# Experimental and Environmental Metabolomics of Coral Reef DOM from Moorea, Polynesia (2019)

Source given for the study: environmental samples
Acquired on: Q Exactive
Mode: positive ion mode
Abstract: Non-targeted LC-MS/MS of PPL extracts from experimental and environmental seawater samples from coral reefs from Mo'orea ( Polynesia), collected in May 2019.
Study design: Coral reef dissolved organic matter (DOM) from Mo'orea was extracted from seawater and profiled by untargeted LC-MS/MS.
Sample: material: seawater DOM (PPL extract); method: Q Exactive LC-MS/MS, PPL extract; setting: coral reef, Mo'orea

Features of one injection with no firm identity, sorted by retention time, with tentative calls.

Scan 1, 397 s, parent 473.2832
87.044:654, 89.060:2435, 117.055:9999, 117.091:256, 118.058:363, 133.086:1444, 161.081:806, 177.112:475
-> Ion formula probably C21H42N2NaO8+. This ion alone may not settle the call. (p = 0.57).
Assigned peaks: m/z 87.044 C4H7O2+ | m/z 89.060 C4H9O2+ | m/z 117.055 C5H9O3+ | m/z 133.086 C6H13O3+ | m/z 161.081 C7H13O4+ | m/z 177.112 C8H17O4+

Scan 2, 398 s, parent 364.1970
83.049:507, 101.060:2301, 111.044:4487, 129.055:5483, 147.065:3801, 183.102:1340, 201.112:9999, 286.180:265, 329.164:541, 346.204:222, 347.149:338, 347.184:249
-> [M+NH4]+ of C16H26O8; a weak lead is 6-[4-(5-carboxypentanoyloxy)butoxy]-6-oxohexanoic acid, O=C(O)CCCCC(=O)OCCCCOC(=O)CCCCC(=O)O or something close to it. Class: Carboxylic acids and derivatives. (p = 0.51).
Ranked candidates for C16H26O8 [M+NH4]+: 6-[4-(5-carboxypentanoyloxy)butoxy]-6-oxohexanoic acid, O=C(O)CCCCC(=O)OCCCCOC(=O)CCCCC(=O)O: 41% | 6-[3-(5-carboxypentanoyloxy)butoxy]-6-oxohexanoic acid, CC(CCOC(=O)CCCCC(=O)O)OC(=O)CCCCC(=O)O: 15% | none of these: 44%
Assigned peaks: m/z 83.049 C5H7O+ | m/z 101.060 C5H9O2+ | m/z 111.044 C6H7O2+ | m/z 129.055 C6H9O3+ | m/z 147.065 C6H11O4+ | m/z 183.102 C10H15O3+ | m/z 201.112 C10H17O4+

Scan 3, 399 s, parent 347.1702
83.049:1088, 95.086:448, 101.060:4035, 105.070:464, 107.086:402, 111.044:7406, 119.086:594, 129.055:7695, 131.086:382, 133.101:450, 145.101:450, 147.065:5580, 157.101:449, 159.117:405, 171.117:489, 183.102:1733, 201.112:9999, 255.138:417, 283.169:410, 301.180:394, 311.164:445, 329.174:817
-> C16H27O8+; most likely C16H26O8 as [M+H]+. No structure assigned. (p = 0.89).
Ranked candidates for C16H26O8 [M+H]+: 6-[4-(5-carboxypentanoyloxy)butoxy]-6-oxohexanoic acid, O=C(O)CCCCC(=O)OCCCCOC(=O)CCCCC(=O)O: 41% | 6-[3-(5-carboxypentanoyloxy)butoxy]-6-oxohexanoic acid, CC(CCOC(=O)CCCCC(=O)O)OC(=O)CCCCC(=O)O: 15% | CC(COC(=O)CCCCC(=O)O)COC(=O)CCCCC(=O)O: 5% | none of these: 39%
Assigned peaks: m/z 83.049 C5H7O+ | m/z 95.086 C7H11+ | m/z 101.060 C5H9O2+ | m/z 105.070 C8H9+ | m/z 107.086 C8H11+ | m/z 111.044 C6H7O2+ | m/z 119.086 C9H11+ | m/z 129.055 C6H9O3+ | m/z 133.101 C10H13+ | m/z 145.101 C11H13+ | m/z 147.065 C6H11O4+ | m/z 157.101 C12H13+ | m/z 159.117 C12H15+ | m/z 171.117 C13H15+ | m/z 183.102 C10H15O3+ | m/z 201.112 C10H17O4+

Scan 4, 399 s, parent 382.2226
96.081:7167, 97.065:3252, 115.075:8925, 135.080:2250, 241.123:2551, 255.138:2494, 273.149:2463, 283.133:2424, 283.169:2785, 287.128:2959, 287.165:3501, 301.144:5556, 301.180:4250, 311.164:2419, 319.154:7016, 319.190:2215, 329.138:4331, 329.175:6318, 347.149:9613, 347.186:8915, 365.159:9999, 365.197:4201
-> The ion is C20H32NO6+. (p = 1.00).
Assigned peaks: m/z 97.065 C6H9O+ | m/z 115.075 C6H11O2+ | m/z 135.080 C9H11O+ | m/z 255.138 C17H19O2+ | m/z 273.149 C17H21O3+ | m/z 283.133 C18H19O3+ | m/z 283.169 C19H23O2+ | m/z 287.128 C17H19O4+ | m/z 287.165 C18H23O3+ | m/z 301.144 C18H21O4+ | m/z 301.180 C19H25O3+ | m/z 311.164 C20H23O3+ | m/z 319.154 C18H23O5+ | m/z 319.190 C19H27O4+ | m/z 329.175 C20H25O4+ | m/z 347.186 C20H27O5+

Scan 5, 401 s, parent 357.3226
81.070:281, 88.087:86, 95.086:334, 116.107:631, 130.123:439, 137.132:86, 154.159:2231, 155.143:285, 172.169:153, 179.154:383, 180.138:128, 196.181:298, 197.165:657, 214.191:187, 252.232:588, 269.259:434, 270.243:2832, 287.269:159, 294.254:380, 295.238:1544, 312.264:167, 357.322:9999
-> Low-mass fragments fit 172.169 C10H22NO+, 155.143 C10H19O+, 154.159 C10H20N+, 130.123 C7H16NO+, 116.107 C6H14NO+, 95.086 C7H11+, 81.070 C6H9+. Ranked ion formulas (unconfirmed): C19H41N4O2+, score 0.40.

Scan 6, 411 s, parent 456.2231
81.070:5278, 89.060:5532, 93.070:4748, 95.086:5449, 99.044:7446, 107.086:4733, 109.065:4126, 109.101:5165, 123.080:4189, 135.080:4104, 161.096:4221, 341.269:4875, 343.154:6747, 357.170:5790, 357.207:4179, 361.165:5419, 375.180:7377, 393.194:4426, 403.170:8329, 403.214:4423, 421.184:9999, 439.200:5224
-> C22H34NO9+; most likely C22H30O9 as [M+NH4]+. No structure assigned. (p = 0.95).
Assigned peaks: m/z 81.070 C6H9+ | m/z 89.060 C4H9O2+ | m/z 93.070 C7H9+ | m/z 95.086 C7H11+ | m/z 99.044 C5H7O2+ | m/z 107.086 C8H11+ | m/z 109.065 C7H9O+ | m/z 109.101 C8H13+ | m/z 123.080 C8H11O+ | m/z 135.080 C9H11O+ | m/z 161.096 C11H13O+ | m/z 343.154 C20H23O5+ | m/z 357.170 C21H25O5+ | m/z 361.165 C20H25O6+ | m/z 375.180 C21H27O6+

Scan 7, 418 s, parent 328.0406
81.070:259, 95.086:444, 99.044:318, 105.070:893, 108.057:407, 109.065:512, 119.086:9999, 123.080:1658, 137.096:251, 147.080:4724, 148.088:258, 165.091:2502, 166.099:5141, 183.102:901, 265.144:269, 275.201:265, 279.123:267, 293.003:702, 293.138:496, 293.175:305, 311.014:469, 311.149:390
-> Low-mass fragments fit 123.080 C8H11O+, 119.086 C9H11+, 109.065 C7H9O+, 105.070 C8H9+. Ranked ion formulas (unconfirmed): C14H15ClNO4S+, score 0.37.

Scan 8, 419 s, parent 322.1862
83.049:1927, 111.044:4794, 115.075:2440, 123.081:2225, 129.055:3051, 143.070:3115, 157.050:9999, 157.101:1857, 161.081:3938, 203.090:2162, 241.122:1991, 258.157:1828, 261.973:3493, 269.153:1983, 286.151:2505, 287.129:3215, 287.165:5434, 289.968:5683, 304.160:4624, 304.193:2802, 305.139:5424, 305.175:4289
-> Ion formula probably C14H28NO7+.

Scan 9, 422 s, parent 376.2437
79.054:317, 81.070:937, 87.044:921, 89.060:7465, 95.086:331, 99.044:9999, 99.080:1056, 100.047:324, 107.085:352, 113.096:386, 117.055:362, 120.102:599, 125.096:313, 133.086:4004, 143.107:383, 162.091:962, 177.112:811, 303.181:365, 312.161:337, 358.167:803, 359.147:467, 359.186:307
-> Low-mass fragments fit 133.086 C6H13O3+, 120.102 C5H14NO2+, 99.080 C6H11O+, 99.044 C5H7O2+, 89.060 C4H9O2+, 87.044 C4H7O2+, 81.070 C6H9+. Ranked ion formulas (unconfirmed): C17H34N3O6+, score 0.13.

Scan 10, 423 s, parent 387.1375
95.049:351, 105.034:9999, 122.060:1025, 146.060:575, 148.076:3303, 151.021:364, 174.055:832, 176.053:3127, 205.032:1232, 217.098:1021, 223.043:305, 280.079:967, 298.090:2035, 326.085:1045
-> C20H23N2O4S+; most likely C20H22N2O4S as [M+H]+. No structure assigned. (p = 0.90).
Assigned peaks: m/z 105.034 C7H5O+ | m/z 122.060 C7H8NO+ | m/z 146.060 C9H8NO+ | m/z 148.076 C9H10NO+ | m/z 174.055 C10H8NO2+ | m/z 176.053 C10H10NS+ | m/z 205.032 C11H9O2S+ | m/z 217.098 C12H13N2O2+ | m/z 280.079 C17H14NOS+ | m/z 298.090 C17H16NO2S+ | m/z 326.085 C18H16NO3S+

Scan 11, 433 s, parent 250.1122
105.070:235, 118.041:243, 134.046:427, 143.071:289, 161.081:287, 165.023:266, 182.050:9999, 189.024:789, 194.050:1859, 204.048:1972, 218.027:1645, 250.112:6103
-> Tentatively N-(3-methylbut-2-enyl)-2-methylsulfanyl-7H-purin-6-amine, CSc1nc(NCC=C(C)C)c2[nH]cnc2n1 (C11H15N5S, [M+H]+). (p = 0.60).
Ranked candidates for C11H15N5S [M+H]+: N-(3-methylbut-2-enyl)-2-methylsulfanyl-7H-purin-6-amine, CSc1nc(NCC=C(C)C)c2[nH]cnc2n1: 60% | none of these: 40%
Assigned peaks: m/z 134.046 C5H4N5+ | m/z 182.050 C6H8N5S+ | m/z 194.050 C7H8N5S+ | m/z 250.112 C11H16N5S+ precursor

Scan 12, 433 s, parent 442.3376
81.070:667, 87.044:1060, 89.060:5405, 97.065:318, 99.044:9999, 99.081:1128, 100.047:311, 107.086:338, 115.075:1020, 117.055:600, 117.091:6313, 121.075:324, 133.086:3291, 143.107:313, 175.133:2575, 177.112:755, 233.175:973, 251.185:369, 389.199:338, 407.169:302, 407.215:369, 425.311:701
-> [M+NH4]+ of C21H44O8; a weak lead is PPG (7), CC(O)COC(C)COC(C)COC(C)COC(C)COC(C)COC(C)CO or something close to it. (p = 0.56).
Assigned peaks: m/z 81.070 C6H9+ | m/z 87.044 C4H7O2+ | m/z 89.060 C4H9O2+ | m/z 99.044 C5H7O2+ | m/z 99.081 C6H11O+ | m/z 115.075 C6H11O2+ | m/z 117.055 C5H9O3+ | m/z 117.091 C6H13O2+ | m/z 133.086 C6H13O3+ | m/z 175.133 C9H19O3+ | m/z 177.112 C8H17O4+ | m/z 233.175 C12H25O4+ | m/z 425.311 C21H45O8+

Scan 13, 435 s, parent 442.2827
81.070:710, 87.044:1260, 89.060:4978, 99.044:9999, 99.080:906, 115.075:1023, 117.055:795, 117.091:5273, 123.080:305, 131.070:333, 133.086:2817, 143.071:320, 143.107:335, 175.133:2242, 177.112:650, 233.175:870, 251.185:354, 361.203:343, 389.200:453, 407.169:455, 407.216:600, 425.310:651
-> Low-mass fragments fit 133.086 C6H13O3+, 117.091 C6H13O2+, 117.055 C5H9O3+, 115.075 C6H11O2+, 99.080 C6H11O+, 99.044 C5H7O2+, 89.060 C4H9O2+, 87.044 C4H7O2+, 81.070 C6H9+. Ranked ion formulas (unconfirmed): C20H44NO7S+, score 0.09.

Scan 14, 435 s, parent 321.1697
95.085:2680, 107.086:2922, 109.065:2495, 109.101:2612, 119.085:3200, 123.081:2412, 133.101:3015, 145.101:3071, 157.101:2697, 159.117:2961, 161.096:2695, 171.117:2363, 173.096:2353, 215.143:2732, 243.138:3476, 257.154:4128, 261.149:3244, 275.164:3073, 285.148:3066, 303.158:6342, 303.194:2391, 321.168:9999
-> C18H25O5+; most likely C18H24O5 as [M+H]+. No structure assigned. (p = 0.91).
Assigned peaks: m/z 95.085 C7H11+ | m/z 107.086 C8H11+ | m/z 109.065 C7H9O+ | m/z 109.101 C8H13+ | m/z 119.085 C9H11+ | m/z 123.081 C8H11O+ | m/z 133.101 C10H13+ | m/z 145.101 C11H13+ | m/z 157.101 C12H13+ | m/z 159.117 C12H15+ | m/z 161.096 C11H13O+ | m/z 171.117 C13H15+ | m/z 173.096 C12H13O+ | m/z 215.143 C15H19O+ | m/z 243.138 C16H19O2+ | m/z 257.154 C17H21O2+ | m/z 261.149 C16H21O3+ | m/z 275.164 C17H23O3+ | m/z 285.148 C18H21O3+ | m/z 321.168 C18H25O5+ precursor

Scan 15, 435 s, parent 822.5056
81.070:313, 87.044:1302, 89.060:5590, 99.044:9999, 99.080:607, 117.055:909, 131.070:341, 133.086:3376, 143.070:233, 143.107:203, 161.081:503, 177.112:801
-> C37H76NO18+; most likely C37H72O18 as [M+NH4]+. No structure assigned. (p = 0.90).
Assigned peaks: m/z 87.044 C4H7O2+ | m/z 89.060 C4H9O2+ | m/z 99.044 C5H7O2+ | m/z 99.080 C6H11O+ | m/z 117.055 C5H9O3+ | m/z 133.086 C6H13O3+ | m/z 161.081 C7H13O4+ | m/z 177.112 C8H17O4+
